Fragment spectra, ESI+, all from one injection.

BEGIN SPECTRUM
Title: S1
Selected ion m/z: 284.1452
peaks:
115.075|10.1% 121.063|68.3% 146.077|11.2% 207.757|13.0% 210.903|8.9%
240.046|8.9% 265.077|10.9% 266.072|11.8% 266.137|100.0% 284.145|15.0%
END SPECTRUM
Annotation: Tentative composition C12H23NNaO5+. This ion alone may not settle the call. Retention time: 34 s.

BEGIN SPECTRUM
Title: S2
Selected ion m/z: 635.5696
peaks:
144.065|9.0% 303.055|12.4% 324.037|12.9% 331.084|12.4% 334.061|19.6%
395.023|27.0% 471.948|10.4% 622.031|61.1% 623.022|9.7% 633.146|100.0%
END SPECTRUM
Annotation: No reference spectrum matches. No confident formula. By mass alone: 144.065 C6H10NO3+. Retention time: 163 s.

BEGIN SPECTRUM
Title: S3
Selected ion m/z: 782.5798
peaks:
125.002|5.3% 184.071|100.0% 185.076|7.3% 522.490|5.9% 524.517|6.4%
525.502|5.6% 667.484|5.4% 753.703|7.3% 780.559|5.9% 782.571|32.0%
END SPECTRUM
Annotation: Tentative composition C41H82N3NaO7P+. This ion alone may not settle the call. Retention time: 410 s.

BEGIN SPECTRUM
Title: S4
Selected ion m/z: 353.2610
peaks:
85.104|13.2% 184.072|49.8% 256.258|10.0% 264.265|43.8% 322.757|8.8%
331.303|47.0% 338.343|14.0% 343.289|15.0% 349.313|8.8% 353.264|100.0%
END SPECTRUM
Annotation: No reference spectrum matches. No confident formula. Retention time: 422 s.

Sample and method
Sample origin: Homo sapiens
Mass spectrometer: impact
Method: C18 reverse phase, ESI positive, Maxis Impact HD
Extract: ethanol-water (9:1)
Material: feces
Clinical group: healthy
Time: day 6
Title: Malawi Legume Study
